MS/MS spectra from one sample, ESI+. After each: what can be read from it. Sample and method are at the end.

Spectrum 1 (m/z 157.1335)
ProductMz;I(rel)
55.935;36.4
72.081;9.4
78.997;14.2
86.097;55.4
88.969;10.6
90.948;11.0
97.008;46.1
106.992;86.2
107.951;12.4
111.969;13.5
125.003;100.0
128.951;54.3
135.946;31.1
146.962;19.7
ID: Best ion formula, uncertain: C8H17N2O+. May be an in-source fragment. Some main peaks are unassigned, so the spectrum may be mixed. Retention time: 1.3 min.

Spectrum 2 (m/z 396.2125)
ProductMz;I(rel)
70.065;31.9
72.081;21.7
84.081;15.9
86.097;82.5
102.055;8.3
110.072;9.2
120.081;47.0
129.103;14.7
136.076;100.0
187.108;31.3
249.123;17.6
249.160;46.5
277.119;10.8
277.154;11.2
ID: Tentatively Leu-Tyr-Thr, CC(C)CC(N)C(=O)NC(Cc1ccc(O)cc1)C(=O)NC(C(=O)O)C(C)O or a related isomer (C19H29N3O6, [M+H]+). (p = 0.52). Retention time: 1.3 min.
Peaks: 70.065 = C4H8N+; 72.081 = C4H10N+; 84.081 = C5H10N+; 86.097 = C5H12N+; 102.055 = C4H8NO2+; 110.072 = C5H8N3+; 120.081 = C8H10N+; 129.103 = C6H13N2O+; 136.076 = C8H10NO+; 187.108 = C8H15N2O3+; 249.123 = C13H17N2O3+; 249.160 = C14H21N2O2+; 277.119 = C14H17N2O4+; 277.154 = C15H21N2O3+

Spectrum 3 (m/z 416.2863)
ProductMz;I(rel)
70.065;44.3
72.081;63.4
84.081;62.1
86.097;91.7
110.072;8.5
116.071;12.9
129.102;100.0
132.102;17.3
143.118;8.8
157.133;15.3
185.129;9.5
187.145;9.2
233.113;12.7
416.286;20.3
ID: Candidate ion formulas, none certain: C19H38N5O5+, score 0.15. By mass alone: 143.118 C7H15N2O+, 132.102 C6H14NO2+, 129.102 C6H13N2O+, 116.071 C5H10NO2+, 86.097 C5H12N+, 84.081 C5H10N+, 72.081 C4H10N+, 70.065 C4H8N+. Retention time: 1.3 min.

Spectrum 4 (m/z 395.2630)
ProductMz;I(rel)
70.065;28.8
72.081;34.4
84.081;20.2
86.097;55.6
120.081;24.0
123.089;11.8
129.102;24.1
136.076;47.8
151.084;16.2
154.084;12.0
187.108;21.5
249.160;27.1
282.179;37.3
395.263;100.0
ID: Likely formula C18H36N4O4 ([M+Na]+, ion C18H36N4NaO4+). (p = 0.89). Retention time: 1.4 min.
Peaks: 70.065 = C4H8N+; 72.081 = C4H10N+; 84.081 = C5H10N+; 86.097 = C5H12N+; 120.081 = C8H10N+; 123.089 = C5H12N2Na+; 129.102 = C6H13N2O+; 136.076 = C8H10NO+; 151.084 = C6H12N2NaO+; 154.084 = C6H13NNaO2+; 187.108 = C8H15N2O3+; 282.179 = C12H25N3NaO3+; 395.263 = precursor

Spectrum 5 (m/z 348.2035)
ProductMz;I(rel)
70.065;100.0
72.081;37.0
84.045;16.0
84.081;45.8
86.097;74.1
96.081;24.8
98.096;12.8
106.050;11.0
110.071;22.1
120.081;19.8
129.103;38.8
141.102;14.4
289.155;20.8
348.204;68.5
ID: Candidate ion formulas, none certain: C17H26N5O3+, score 0.78. Top candidate: [M+H]+ of C17H25N5O3. If C17H26N5O3+: main product ions: 289.155 C16H21N2O3+, 141.102 C7H13N2O+, 129.103 C6H13N2O+, 120.081 C8H10N+, 110.071 C5H8N3+, 106.050 C3H8NO3+, 98.096 C6H12N+, 96.081 C6H10N+, 86.097 C5H12N+, 84.081 C5H10N+, 84.045 C4H6NO+, 72.081 C4H10N+, 70.065 C4H8N+. Retention time: 1.5 min.

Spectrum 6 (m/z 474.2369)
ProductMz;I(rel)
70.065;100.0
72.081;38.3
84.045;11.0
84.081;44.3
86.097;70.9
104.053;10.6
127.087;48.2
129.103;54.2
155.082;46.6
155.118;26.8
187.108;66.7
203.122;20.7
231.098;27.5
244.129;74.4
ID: By mass alone: 155.082 C7H11N2O2+, 129.103 C6H13N2O+, 127.087 C6H11N2O+, 86.097 C5H12N+, 84.081 C5H10N+, 84.045 C4H6NO+, 72.081 C4H10N+, 70.065 C4H8N+. Retention time: 1.5 min.

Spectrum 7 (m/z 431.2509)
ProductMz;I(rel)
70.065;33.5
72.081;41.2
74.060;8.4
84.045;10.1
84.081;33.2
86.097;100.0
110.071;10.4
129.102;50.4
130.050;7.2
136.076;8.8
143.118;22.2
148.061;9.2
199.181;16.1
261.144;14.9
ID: Likely formula C19H34N4O7 ([M+H]+, ion C19H35N4O7+). (p = 0.84). Retention time: 1.7 min.
Peaks: 70.065 = C4H8N+; 72.081 = C4H10N+; 74.060 = C3H8NO+; 84.045 = C4H6NO+; 84.081 = C5H10N+; 86.097 = C5H12N+; 110.071 = C5H8N3+; 129.102 = C6H13N2O+; 130.050 = C5H8NO3+; 136.076 = C8H10NO+; 143.118 = C7H15N2O+; 148.061 = C5H10NO4+; 199.181 = C11H23N2O+; 261.144 = C11H21N2O5+

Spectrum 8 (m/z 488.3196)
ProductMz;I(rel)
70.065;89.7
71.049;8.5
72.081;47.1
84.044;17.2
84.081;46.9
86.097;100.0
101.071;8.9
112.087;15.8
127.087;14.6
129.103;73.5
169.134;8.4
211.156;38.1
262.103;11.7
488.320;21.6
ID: Likely formula C21H41N7O6 ([M+H]+, ion C21H42N7O6+). (p = 0.72). Retention time: 1.8 min.
Peaks: 70.065 = C4H8N+; 71.049 = C4H7O+; 72.081 = C4H10N+; 84.044 = C4H6NO+; 84.081 = C5H10N+; 86.097 = C5H12N+; 101.071 = C4H9N2O+; 112.087 = C5H10N3+; 127.087 = C6H11N2O+; 129.103 = C6H13N2O+; 169.134 = C9H17N2O+; 211.156 = C10H19N4O+; 262.103 = C9H16N3O6+; 488.320 = precursor

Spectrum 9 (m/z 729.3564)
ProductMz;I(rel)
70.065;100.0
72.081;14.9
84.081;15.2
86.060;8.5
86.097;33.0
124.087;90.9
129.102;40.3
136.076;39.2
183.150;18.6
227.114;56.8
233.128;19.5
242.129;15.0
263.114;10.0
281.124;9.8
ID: Likely formula C34H48N8O10 ([M+H]+, ion C34H49N8O10+). (p = 0.90). Retention time: 2.0 min.
Peaks: 70.065 = C4H8N+; 72.081 = C4H10N+; 84.081 = C5H10N+; 86.060 = C4H8NO+; 86.097 = C5H12N+; 124.087 = C6H10N3+; 129.102 = C6H13N2O+; 136.076 = C8H10NO+; 183.150 = C10H19N2O+; 233.128 = C13H17N2O2+; 242.129 = C14H16N3O+; 263.114 = C12H15N4O3+

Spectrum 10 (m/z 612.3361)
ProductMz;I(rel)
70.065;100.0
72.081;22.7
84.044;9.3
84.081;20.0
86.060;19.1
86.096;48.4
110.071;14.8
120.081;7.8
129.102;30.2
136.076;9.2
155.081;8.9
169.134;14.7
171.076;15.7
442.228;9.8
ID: Likely formula C27H45N7O9 ([M+H]+, ion C27H46N7O9+). (p = 0.88). Retention time: 2.4 min.
Peaks: 70.065 = C4H8N+; 72.081 = C4H10N+; 84.044 = C4H6NO+; 84.081 = C5H10N+; 86.060 = C4H8NO+; 86.096 = C5H12N+; 110.071 = C5H8N3+; 120.081 = C8H10N+; 129.102 = C6H13N2O+; 136.076 = C8H10NO+; 155.081 = C7H11N2O2+; 169.134 = C9H17N2O+; 171.076 = C7H11N2O3+

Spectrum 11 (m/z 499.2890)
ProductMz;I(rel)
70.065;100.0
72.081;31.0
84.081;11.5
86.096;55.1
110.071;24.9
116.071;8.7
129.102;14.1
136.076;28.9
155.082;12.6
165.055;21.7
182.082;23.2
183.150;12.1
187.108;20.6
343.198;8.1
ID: Likely formula C22H38N6O7 ([M+H]+, ion C22H39N6O7+). (p = 0.75). Retention time: 2.5 min.
Peaks: 70.065 = C4H8N+; 72.081 = C4H10N+; 84.081 = C5H10N+; 86.096 = C5H12N+; 110.071 = C5H8N3+; 116.071 = C5H10NO2+; 129.102 = C6H13N2O+; 136.076 = C8H10NO+; 155.082 = C7H11N2O2+; 165.055 = C9H9O3+; 182.082 = C9H12NO3+; 183.150 = C10H19N2O+; 187.108 = C8H15N2O3+; 343.198 = C15H27N4O5+

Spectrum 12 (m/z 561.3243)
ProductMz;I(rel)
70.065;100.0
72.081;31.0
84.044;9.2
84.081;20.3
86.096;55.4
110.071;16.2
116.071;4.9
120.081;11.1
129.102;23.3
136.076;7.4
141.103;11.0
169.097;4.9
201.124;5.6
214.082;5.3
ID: Best ion formula, uncertain: C24H45N6O9+. Another ion of the same compound would help confirm this. (p = 0.52). Retention time: 2.6 min.
Peaks: 70.065 = C4H8N+; 72.081 = C4H10N+; 84.044 = C4H6NO+; 84.081 = C5H10N+; 86.096 = C5H12N+; 110.071 = C5H8N3+; 116.071 = C5H10NO2+; 120.081 = C8H10N+; 129.102 = C6H13N2O+; 136.076 = C8H10NO+; 141.103 = C7H13N2O+; 169.097 = C8H13N2O2+; 201.124 = C9H17N2O3+; 214.082 = C8H12N3O4+

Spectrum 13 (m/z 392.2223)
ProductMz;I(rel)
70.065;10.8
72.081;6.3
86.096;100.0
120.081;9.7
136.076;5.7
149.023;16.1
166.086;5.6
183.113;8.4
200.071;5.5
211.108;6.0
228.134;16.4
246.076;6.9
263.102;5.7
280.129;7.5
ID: By mass alone: 136.076 C8H10NO+, 120.081 C8H10N+, 86.096 C5H12N+, 72.081 C4H10N+, 70.065 C4H8N+. Retention time: 2.6 min.

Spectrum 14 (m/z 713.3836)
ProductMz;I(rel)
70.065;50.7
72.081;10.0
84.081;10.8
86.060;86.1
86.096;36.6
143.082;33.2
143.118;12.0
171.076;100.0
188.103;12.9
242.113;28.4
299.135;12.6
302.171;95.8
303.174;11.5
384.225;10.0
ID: By mass alone: 171.076 C7H11N2O3+, 143.118 C7H15N2O+, 143.082 C6H11N2O2+, 86.096 C5H12N+, 86.060 C4H8NO+, 84.081 C5H10N+, 72.081 C4H10N+, 70.065 C4H8N+. Retention time: 2.6 min.

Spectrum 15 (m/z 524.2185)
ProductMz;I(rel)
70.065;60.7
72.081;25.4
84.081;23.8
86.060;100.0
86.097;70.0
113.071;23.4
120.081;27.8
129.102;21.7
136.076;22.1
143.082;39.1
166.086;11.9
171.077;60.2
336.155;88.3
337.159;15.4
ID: Likely formula C23H33N5O7S ([M+H]+, ion C23H34N5O7S+). (p = 0.89). Retention time: 2.6 min.
Peaks: 70.065 = C4H8N+; 72.081 = C4H10N+; 84.081 = C5H10N+; 86.060 = C4H8NO+; 86.097 = C5H12N+; 113.071 = C5H9N2O+; 120.081 = C8H10N+; 129.102 = C6H13N2O+; 136.076 = C8H10NO+; 143.082 = C6H11N2O2+; 166.086 = C9H12NO2+; 171.077 = C7H11N2O3+; 336.155 = C16H22N3O5+
Structure candidates for C23H33N5O7S [M+H]+, most likely first: CSCCC(NC(=O)CN)C(=O)N1CC(O)CC1C(=O)NCC(=O)NC(Cc1ccccc1)C(=O)O (in silico): 0.22; something else: 0.78

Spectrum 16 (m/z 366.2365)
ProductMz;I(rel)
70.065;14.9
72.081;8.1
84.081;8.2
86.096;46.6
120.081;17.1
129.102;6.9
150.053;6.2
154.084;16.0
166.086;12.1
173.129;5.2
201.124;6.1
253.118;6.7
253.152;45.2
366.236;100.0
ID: Likely formula C17H33N3O4 ([M+Na]+, ion C17H33N3NaO4+). (p = 0.71). Retention time: 2.7 min.
Peaks: 70.065 = C4H8N+; 72.081 = C4H10N+; 84.081 = C5H10N+; 86.096 = C5H12N+; 120.081 = C8H10N+; 129.102 = C6H13N2O+; 150.053 = C6H9NNaO2+; 154.084 = C6H13NNaO2+; 166.086 = C9H12NO2+; 173.129 = C8H17N2O2+; 201.124 = C9H17N2O3+; 253.152 = C11H22N2NaO3+; 366.236 = precursor

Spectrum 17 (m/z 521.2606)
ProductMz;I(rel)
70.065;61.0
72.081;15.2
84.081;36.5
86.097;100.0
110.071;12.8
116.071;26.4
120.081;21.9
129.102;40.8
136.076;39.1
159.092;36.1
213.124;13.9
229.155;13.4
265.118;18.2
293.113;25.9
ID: Likely formula C25H36N4O8 ([M+H]+, ion C25H37N4O8+). This scan alone may not settle the call. (p = 0.92). Retention time: 2.7 min.
Peaks: 70.065 = C4H8N+; 72.081 = C4H10N+; 84.081 = C5H10N+; 86.097 = C5H12N+; 110.071 = C5H8N3+; 116.071 = C5H10NO2+; 120.081 = C8H10N+; 129.102 = C6H13N2O+; 136.076 = C8H10NO+; 159.092 = C10H11N2+; 213.124 = C10H17N2O3+; 229.155 = C11H21N2O3+; 265.118 = C13H17N2O4+; 293.113 = C14H17N2O5+
Structure candidates for C25H36N4O8 [M+H]+, most likely first: CCC(C)C(NC(=O)C(CCC(=O)O)NC(=O)C(N)Cc1ccc(O)cc1)C(=O)N1CCCC1C(=O)O (in silico): 0.07; CC(C)CC(NC(=O)C(CCC(=O)O)NC(=O)C(N)Cc1ccc(O)cc1)C(=O)N1CCCC1C(=O)O (in silico): 0.07; something else: 0.86

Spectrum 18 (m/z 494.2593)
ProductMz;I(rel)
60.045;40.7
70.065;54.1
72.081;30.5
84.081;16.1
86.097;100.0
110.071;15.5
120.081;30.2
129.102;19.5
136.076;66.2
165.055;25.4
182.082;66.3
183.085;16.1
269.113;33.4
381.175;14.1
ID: Likely formula C21H37N5O7 ([M+Na]+, ion C21H37N5NaO7+). Another ion of the same compound would help confirm this. (p = 0.85). Retention time: 2.7 min.
Peaks: 60.045 = C2H6NO+; 70.065 = C4H8N+; 72.081 = C4H10N+; 84.081 = C5H10N+; 86.097 = C5H12N+; 110.071 = C5H8N3+; 120.081 = C8H10N+; 129.102 = C6H13N2O+; 136.076 = C8H10NO+; 165.055 = C9H9O3+; 182.082 = C9H12NO3+; 269.113 = C12H17N2O5+; 381.175 = C15H26N4NaO6+

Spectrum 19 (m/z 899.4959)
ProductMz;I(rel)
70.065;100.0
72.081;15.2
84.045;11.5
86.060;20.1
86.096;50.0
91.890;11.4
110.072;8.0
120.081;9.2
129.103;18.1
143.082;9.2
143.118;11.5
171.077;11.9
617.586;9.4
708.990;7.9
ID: By mass alone: 171.077 C7H11N2O3+, 143.118 C7H15N2O+, 143.082 C6H11N2O2+, 129.103 C6H13N2O+, 120.081 C8H10N+, 86.096 C5H12N+, 86.060 C4H8NO+, 84.045 C4H6NO+, 72.081 C4H10N+, 70.065 C4H8N+. Retention time: 2.8 min.

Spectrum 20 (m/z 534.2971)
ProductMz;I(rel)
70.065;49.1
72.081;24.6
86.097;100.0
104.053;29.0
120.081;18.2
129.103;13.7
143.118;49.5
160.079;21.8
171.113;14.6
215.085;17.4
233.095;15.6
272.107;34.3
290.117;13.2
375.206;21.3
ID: Candidate ion formulas, none certain: C31H40N3O5+, score 0.24. By mass alone: 143.118 C7H15N2O+, 129.103 C6H13N2O+, 120.081 C8H10N+, 86.097 C5H12N+, 72.081 C4H10N+, 70.065 C4H8N+. Retention time: 2.9 min.

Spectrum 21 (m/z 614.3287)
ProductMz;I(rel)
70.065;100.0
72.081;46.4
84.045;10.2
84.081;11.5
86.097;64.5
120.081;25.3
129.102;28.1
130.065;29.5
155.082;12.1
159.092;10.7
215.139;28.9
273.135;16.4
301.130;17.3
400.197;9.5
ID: By mass alone: 159.092 C10H11N2+, 155.082 C7H11N2O2+, 130.065 C9H8N+, 129.102 C6H13N2O+, 120.081 C8H10N+, 86.097 C5H12N+, 84.081 C5H10N+, 84.045 C4H6NO+, 72.081 C4H10N+, 70.065 C4H8N+. Retention time: 2.9 min.

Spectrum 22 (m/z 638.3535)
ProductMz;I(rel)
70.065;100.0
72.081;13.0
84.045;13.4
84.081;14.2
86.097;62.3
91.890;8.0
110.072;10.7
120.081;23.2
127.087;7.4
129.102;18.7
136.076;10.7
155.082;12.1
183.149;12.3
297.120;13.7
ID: By mass alone: 155.082 C7H11N2O2+, 136.076 C8H10NO+, 129.102 C6H13N2O+, 127.087 C6H11N2O+, 120.081 C8H10N+, 86.097 C5H12N+, 84.081 C5H10N+, 84.045 C4H6NO+, 72.081 C4H10N+, 70.065 C4H8N+. Retention time: 2.9 min.

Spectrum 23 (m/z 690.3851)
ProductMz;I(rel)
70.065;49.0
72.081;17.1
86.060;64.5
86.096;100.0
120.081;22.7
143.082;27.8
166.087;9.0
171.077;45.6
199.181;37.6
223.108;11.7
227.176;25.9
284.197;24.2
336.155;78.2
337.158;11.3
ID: By mass alone: 171.077 C7H11N2O3+, 143.082 C6H11N2O2+, 120.081 C8H10N+, 86.096 C5H12N+, 86.060 C4H8NO+, 72.081 C4H10N+, 70.065 C4H8N+. Retention time: 3.0 min.

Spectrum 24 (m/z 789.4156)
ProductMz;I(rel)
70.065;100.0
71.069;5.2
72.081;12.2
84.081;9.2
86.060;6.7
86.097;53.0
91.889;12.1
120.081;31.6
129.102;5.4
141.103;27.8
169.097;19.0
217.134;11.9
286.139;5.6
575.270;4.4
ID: Best ion formula, uncertain: C37H57N8O11+. (p = 0.58). Retention time: 3.0 min.
Peaks: 70.065 = C4H8N+; 72.081 = C4H10N+; 84.081 = C5H10N+; 86.060 = C4H8NO+; 86.097 = C5H12N+; 120.081 = C8H10N+; 129.102 = C6H13N2O+; 141.103 = C7H13N2O+; 169.097 = C8H13N2O2+; 217.134 = C13H17N2O+; 286.139 = C12H20N3O5+

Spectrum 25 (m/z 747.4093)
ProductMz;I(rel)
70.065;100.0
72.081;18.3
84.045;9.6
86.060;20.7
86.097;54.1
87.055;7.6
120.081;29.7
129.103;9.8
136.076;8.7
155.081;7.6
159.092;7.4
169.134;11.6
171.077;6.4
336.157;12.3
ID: By mass alone: 171.077 C7H11N2O3+, 169.134 C9H17N2O+, 159.092 C10H11N2+, 136.076 C8H10NO+, 129.103 C6H13N2O+, 120.081 C8H10N+, 87.055 C3H7N2O+, 86.097 C5H12N+, 86.060 C4H8NO+, 84.045 C4H6NO+, 72.081 C4H10N+, 70.065 C4H8N+. Retention time: 3.1 min.

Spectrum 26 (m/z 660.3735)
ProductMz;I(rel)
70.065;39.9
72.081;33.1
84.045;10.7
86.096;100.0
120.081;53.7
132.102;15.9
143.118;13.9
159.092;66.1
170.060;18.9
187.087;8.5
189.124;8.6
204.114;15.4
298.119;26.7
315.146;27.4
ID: Likely formula C32H49N7O8 ([M+H]+, ion C32H50N7O8+). (p = 0.90). Retention time: 3.2 min.
Peaks: 70.065 = C4H8N+; 72.081 = C4H10N+; 84.045 = C4H6NO+; 86.096 = C5H12N+; 120.081 = C8H10N+; 132.102 = C6H14NO2+; 143.118 = C7H15N2O+; 159.092 = C10H11N2+; 170.060 = C11H8NO+; 187.087 = C11H11N2O+; 189.124 = C8H17N2O3+; 204.114 = C11H14N3O+; 298.119 = C16H16N3O3+

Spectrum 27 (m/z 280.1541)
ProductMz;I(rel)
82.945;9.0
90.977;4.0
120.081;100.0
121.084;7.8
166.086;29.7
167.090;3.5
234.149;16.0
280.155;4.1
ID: Ion formula C15H22NO4+; adduct and structure open. This scan alone may not settle the call. (p = 0.96). Retention time: 3.7 min.
Peaks: 120.081 = C8H10N+; 166.086 = C9H12NO2+; 234.149 = C14H20NO2+; 280.155 = precursor

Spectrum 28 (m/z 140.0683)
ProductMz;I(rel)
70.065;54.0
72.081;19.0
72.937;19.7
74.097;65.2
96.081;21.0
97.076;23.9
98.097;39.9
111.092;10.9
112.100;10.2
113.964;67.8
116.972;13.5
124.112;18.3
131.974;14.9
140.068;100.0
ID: By mass alone: 72.081 C4H10N+, 70.065 C4H8N+. Retention time: 4.5 min.

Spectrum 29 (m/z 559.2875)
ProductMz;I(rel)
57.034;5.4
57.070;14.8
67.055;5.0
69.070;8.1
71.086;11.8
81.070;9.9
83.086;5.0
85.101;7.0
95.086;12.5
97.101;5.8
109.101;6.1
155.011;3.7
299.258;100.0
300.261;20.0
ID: Likely formula C24H47O12P ([M+H]+, ion C24H48O12P+). (p = 0.99). Retention time: 4.8 min.
Peaks: 57.034 = C3H5O+; 57.070 = C4H9+; 67.055 = C5H7+; 69.070 = C5H9+; 71.086 = C5H11+; 81.070 = C6H9+; 83.086 = C6H11+; 85.101 = C6H13+; 95.086 = C7H11+; 97.101 = C7H13+; 109.101 = C8H13+; 299.258 = C18H35O3+

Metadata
Sample origin: Bacteroides salanitronis
MS platform: Q Exactive
Study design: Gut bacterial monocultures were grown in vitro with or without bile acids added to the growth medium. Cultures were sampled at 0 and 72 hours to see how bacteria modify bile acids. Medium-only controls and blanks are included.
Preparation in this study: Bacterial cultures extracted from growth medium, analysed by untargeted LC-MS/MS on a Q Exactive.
This injection: material: bacterial culture; treatment: no bile acids (control); time: 72 h; strain: G000190575 | Phocaeicola salanitronis DSM 18170
Study: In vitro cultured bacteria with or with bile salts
